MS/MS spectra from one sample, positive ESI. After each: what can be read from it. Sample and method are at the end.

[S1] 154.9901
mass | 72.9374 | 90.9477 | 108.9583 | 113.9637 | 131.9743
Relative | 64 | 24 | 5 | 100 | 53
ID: Reads as inorganic or metal-containing ion. Elutes at 340 s.

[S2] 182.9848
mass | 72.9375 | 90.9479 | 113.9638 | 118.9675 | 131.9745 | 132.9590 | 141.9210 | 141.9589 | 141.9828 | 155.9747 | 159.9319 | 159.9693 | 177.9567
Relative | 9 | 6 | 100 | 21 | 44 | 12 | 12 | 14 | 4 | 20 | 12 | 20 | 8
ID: Reads as inorganic or metal-containing ion. Elutes at 347 s.

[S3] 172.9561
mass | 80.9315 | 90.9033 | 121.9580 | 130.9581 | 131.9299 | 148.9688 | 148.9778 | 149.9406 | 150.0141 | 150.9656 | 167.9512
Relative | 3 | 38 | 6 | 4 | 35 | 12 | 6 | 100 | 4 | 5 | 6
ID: Reads as inorganic or metal-containing ion. Elutes at 347 s.

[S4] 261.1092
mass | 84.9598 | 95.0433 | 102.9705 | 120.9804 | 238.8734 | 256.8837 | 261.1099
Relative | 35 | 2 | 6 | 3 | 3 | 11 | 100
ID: Reads as inorganic or metal-containing ion. Elutes at 365 s.

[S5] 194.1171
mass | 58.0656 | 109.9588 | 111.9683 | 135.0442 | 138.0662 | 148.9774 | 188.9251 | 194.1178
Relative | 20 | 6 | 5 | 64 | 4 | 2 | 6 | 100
ann | C3H8N+ | - | - | C8H7O2+ (C3H9N lost) | - | - | - | C11H16NO2+ precursor
ID: C11H16NO2+; most likely C11H15NO2 as [M+H]+. No structure assigned. This scan alone may not settle the call. Elutes at 366 s.

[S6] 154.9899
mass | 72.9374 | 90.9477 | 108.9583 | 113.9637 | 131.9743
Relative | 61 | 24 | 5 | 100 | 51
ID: Reads as inorganic or metal-containing ion. Elutes at 370 s.

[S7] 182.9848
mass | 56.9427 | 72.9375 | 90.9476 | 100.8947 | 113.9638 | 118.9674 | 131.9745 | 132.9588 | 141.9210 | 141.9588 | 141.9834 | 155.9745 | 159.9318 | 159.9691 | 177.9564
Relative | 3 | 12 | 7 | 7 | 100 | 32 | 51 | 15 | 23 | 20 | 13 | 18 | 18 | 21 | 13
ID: Reads as inorganic or metal-containing ion. Elutes at 378 s.

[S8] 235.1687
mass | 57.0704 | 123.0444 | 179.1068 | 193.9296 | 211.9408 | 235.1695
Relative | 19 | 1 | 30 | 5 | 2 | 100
ann | C4H9+ (piece *C(C)(C)C) | - | C11H15O2+ (piece *c1cc(C=O)cc(C(C)(C)C)c1O) | - | - | C15H23O2+ precursor
ID: [M+H]+ of C15H22O2, probably 3,5-Ditert-butyl-4-hydroxybenzaldehyde, CC(C)(C)c1cc(C=O)cc(C(C)(C)C)c1O. Elutes at 379 s.
Candidates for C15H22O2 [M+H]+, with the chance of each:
  3,5-Ditert-butyl-4-hydroxybenzaldehyde, CC(C)(C)c1cc(C=O)cc(C(C)(C)C)c1O, p=0.88
  3,5-Di-tert-butylsalicylaldehyde, CC(C)(C)c1cc(C=O)c(O)c(C(C)(C)C)c1, p=0.06
  other, p=0.06

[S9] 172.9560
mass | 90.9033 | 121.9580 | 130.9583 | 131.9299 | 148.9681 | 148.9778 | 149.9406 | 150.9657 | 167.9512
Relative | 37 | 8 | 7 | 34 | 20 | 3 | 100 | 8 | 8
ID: Reads as inorganic or metal-containing ion. Elutes at 381 s.

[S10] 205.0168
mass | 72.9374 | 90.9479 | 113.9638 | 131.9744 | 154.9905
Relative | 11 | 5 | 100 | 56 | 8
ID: Reads as inorganic or metal-containing ion. Elutes at 386 s.

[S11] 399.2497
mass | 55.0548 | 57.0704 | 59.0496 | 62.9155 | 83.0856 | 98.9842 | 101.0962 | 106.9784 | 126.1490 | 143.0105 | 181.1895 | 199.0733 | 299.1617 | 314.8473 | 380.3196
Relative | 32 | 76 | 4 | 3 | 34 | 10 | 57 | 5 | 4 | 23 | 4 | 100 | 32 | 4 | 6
ann | C4H7+ | C4H9+ (piece *CCCC) | C3H7O+ | - | C6H11+ | H4O4P+ | C6H13O+ (piece *CCOCCCC) | - | - | C2H8O5P+ | - | C6H16O5P+ | C12H28O6P+ (piece *OP(=O)(OCCOCCCC)OCCOCCCC) | - | -
ID: [M+H]+ of C18H39O7P, probably Tri(butoxyethyl)phosphate, CCCCOCCOP(=O)(OCCOCCCC)OCCOCCCC. Class: Organic phosphoric acids and derivatives. Elutes at 393 s.
Candidates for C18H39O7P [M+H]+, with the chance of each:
  Tri(butoxyethyl)phosphate, CCCCOCCOP(=O)(OCCOCCCC)OCCOCCCC, p=0.84
  other, p=0.16

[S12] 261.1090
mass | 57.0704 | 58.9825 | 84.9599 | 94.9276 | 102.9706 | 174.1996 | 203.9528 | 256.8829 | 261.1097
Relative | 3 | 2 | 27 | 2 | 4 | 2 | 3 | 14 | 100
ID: Reads as inorganic or metal-containing ion. This scan alone may not settle the call. Elutes at 395 s.

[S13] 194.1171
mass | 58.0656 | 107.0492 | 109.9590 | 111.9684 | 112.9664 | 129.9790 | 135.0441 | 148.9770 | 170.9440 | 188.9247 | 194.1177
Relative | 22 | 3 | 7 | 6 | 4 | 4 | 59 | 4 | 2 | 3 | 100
ann | C3H8N+ | C7H7O+ (C4H9NO lost) | - | - | - | - | C8H7O2+ (C3H9N lost) | - | - | - | C11H16NO2+ precursor
ID: Ion formula C11H16NO2+; adduct and structure open. This scan alone may not settle the call. Elutes at 396 s.
Candidates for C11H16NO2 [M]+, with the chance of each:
  (4-carboxyphenyl)methyl-trimethylazanium, C[N+](C)(C)Cc1ccc(C(=O)O)cc1, p=0.47
  other, p=0.53

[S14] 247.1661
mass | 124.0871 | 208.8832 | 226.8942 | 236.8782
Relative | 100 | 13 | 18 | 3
ann | C6H10N3+ | - | - | -
ID: Ion formula probably C12H19N6+. Another ion of the same compound would help confirm this. Elutes at 399 s.

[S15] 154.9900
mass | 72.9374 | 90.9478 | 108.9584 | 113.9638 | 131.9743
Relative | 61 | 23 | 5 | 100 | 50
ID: Reads as inorganic or metal-containing ion. Elutes at 401 s.

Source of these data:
Acquired on: Q Exactive
Study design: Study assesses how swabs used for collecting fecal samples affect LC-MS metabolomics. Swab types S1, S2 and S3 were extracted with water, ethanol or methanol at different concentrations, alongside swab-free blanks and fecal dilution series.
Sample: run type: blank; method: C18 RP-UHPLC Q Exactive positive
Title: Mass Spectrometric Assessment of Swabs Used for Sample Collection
